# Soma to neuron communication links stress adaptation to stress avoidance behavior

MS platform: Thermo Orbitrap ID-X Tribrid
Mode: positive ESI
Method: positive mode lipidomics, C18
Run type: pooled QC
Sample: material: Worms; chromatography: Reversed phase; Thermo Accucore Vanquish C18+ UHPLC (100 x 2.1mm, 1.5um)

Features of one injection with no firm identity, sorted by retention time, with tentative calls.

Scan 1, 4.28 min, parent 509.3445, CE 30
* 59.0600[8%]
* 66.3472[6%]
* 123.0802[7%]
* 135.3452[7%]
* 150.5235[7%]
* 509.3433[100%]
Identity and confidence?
Composition C27H50NaO7+; not identified further. Another ion of the same compound would help confirm this.

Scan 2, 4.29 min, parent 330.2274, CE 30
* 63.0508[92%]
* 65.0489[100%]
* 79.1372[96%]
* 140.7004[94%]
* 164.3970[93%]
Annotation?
Composition C17H32NO5+; not identified further. This scan alone may not settle the call. Much of the strong signal is not assigned to this ion. The spectrum may be mixed.

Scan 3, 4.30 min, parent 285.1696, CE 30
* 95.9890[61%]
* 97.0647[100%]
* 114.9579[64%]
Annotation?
Best ion formula, uncertain: C15H25O5+. Another ion of the same compound would help confirm this.

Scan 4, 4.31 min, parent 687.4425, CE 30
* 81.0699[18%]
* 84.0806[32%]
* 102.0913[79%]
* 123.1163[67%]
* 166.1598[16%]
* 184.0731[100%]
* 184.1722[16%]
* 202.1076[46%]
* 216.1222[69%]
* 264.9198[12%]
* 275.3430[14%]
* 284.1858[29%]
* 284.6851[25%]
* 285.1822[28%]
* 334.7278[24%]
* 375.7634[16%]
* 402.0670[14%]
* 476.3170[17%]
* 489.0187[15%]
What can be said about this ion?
A weak lead: PS O-30:4, C36H64NO9P, [M+H]+. The selected precursor is its M+1 isotope peak. Estimated probability 0.65. The spectrum may be mixed.

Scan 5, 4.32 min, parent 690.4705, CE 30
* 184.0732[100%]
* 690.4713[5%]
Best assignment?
Likely the lipid PS 30:0 (C36H70NO10P, [M+H-H2O]+). Estimated probability 0.72.
Peak formulas, by exact mass: 184.0732: C5H15NO4P+ | 690.4713: precursor

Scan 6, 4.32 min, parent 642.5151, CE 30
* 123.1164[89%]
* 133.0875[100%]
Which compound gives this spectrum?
Best ion formula, uncertain: C33H72NO10+. This scan alone may not settle the call. Estimated probability 0.70.
Peak formulas, by exact mass: 123.1164: C9H15+

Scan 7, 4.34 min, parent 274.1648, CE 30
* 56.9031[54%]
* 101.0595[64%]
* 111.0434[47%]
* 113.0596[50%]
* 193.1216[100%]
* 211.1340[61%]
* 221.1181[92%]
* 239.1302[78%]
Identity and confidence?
Composition C13H24NO5+; not identified further. This scan alone may not settle the call.

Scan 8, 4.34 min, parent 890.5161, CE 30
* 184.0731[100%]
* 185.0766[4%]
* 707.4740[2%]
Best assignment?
Best ion formula, uncertain: C46H78NNaO12P+. Another ion of the same compound would help confirm this. Estimated probability 0.57.

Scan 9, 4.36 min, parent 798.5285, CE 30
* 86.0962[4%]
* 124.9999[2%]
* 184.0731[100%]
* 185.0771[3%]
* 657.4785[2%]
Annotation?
C43H77NO10P+; most likely C43H76NO10P as [M+H]+. No structure assigned. Estimated probability 0.87.
Peak formulas, by exact mass: 86.0962: C5H12N+ | 184.0731: C5H15NO4P+
Candidates for C43H76NO10P [M+H]+, with the chance of each: CCCCCCCCCCCCCCC(=O)OCC(COP(=O)([O-])OCC[N+](C)(C)C)OC(=O)CCCC=CCC1C=CC(=O)C1C=CC(O)CCCCC, p=0.15 | CCCCCCCCCCCCCCC(=O)OC(COC(=O)CCCC=CCC1C=CC(=O)C1C=CC(O)CCCCC)COP(=O)([O-])OCC[N+](C)(C)C, p=0.07 | none of these, p=0.78

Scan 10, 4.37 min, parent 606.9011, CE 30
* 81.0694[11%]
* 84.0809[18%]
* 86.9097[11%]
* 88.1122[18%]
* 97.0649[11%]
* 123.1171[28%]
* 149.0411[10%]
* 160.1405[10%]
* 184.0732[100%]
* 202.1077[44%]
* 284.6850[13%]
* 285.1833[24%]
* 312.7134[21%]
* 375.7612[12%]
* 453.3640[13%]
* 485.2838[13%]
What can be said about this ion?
By mass alone: 97.0649 C6H9O+, 88.1122 C5H14N+, 84.0809 C5H10N+, 81.0694 C6H9+. The spectrum may be mixed.

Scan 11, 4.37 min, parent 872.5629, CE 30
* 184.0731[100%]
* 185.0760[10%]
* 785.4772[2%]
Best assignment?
Best ion formula, uncertain: C46H83NO12P+. Estimated probability 0.57.
Peak formulas, by exact mass: 184.0731: C5H15NO4P+

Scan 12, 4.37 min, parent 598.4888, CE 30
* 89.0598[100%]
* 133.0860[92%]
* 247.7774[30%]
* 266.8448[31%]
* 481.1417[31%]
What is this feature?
C31H68NO9+; most likely C31H64O9 as [M+NH4]+. No structure assigned. Estimated probability 0.72.
Candidates for C31H64O9 [M+NH4]+, with the chance of each: CCCCCCCCCCCCCCCOCCOCCOCCOCCOCCOCCOCCOCCO, p=0.18 | CCCCCCCCOCCOCCOCCOCCOCCOCCOCCOCCOCCCCCCC, p=0.04 | none of these, p=0.78

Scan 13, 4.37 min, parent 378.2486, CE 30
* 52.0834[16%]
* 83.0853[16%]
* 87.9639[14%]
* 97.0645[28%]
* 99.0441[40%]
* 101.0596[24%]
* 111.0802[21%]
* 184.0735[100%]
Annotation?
By mass alone: 111.0802 C7H11O+, 101.0596 C5H9O2+, 99.0441 C5H7O2+, 97.0645 C6H9O+, 83.0853 C6H11+. The spectrum may be mixed.

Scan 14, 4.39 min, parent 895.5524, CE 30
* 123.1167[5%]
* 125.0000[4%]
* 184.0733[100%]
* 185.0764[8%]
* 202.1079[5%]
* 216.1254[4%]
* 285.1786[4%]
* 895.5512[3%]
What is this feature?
Best ion formula, uncertain: C48H81NO12P+. The selected precursor is its M+1 isotope peak. Estimated probability 0.73.

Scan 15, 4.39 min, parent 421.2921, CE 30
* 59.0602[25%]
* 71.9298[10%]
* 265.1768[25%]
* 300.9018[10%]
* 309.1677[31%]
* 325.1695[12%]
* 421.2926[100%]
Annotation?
Best ion formula, uncertain: C23H42NaO5+. Another ion of the same compound would help confirm this. The spectrum may be mixed.

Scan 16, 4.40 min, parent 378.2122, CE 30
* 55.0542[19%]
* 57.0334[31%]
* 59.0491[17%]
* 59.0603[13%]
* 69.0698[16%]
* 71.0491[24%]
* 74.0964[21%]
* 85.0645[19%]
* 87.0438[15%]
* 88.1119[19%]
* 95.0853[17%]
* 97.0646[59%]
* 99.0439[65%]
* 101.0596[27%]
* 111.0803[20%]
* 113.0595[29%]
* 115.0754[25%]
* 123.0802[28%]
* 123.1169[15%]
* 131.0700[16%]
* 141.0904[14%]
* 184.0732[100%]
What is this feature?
By mass alone: 141.0904 C8H13O2+, 131.0700 C6H11O3+, 123.1169 C9H15+, 123.0802 C8H11O+, 115.0754 C6H11O2+, 113.0595 C6H9O2+, 111.0803 C7H11O+, 101.0596 C5H9O2+, 99.0439 C5H7O2+, 97.0646 C6H9O+, 95.0853 C7H11+, 88.1119 C5H14N+, 87.0438 C4H7O2+, 85.0645 C5H9O+, 74.0964 C4H12N+, 71.0491 C4H7O+, 69.0698 C5H9+, 59.0603 C2H7N2+, 59.0491 C3H7O+, 57.0334 C3H5O+, 55.0542 C4H7+.

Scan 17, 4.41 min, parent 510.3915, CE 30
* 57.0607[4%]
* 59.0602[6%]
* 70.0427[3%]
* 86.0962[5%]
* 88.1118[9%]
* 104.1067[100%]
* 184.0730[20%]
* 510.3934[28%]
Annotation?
Likely the lipid LPC O-18:0 (C26H56NO6P, [M+H]+). Estimated probability 0.74.
Peak formulas, by exact mass: 86.0962: C5H12N+ | 88.1118: C5H14N+ | 104.1067: C5H14NO+ | 184.0730: C5H15NO4P+ | 510.3934: precursor

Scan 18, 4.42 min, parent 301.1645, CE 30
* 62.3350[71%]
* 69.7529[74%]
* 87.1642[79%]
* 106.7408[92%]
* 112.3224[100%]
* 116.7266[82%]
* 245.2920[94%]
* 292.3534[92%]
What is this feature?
Best ion formula, uncertain: C15H25O6+. Another ion of the same compound would help confirm this. Much of the strong signal is not assigned to this ion.

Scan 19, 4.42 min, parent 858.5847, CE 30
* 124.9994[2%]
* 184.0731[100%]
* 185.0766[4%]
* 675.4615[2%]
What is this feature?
Best ion formula, uncertain: C46H85NO11P+. Estimated probability 0.80. The spectrum may be mixed.
Peak formulas, by exact mass: 184.0731: C5H15NO4P+

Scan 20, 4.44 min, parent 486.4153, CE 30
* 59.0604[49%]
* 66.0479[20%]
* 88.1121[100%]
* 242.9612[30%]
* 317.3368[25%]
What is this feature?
By mass alone: 88.1121 C5H14N+, 59.0604 C2H7N2+. The spectrum may be mixed.

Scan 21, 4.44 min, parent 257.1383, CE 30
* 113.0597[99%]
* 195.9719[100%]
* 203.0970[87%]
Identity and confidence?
Composition C13H21O5+; not identified further. Another ion of the same compound would help confirm this.

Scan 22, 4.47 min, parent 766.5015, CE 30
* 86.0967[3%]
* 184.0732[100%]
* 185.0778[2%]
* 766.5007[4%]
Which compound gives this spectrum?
A weak lead: PC 34:6;O, C42H72NO9P, [M+H]+. Estimated probability 0.65.
Peak formulas, by exact mass: 184.0732: C5H15NO4P+ | 766.5007: precursor
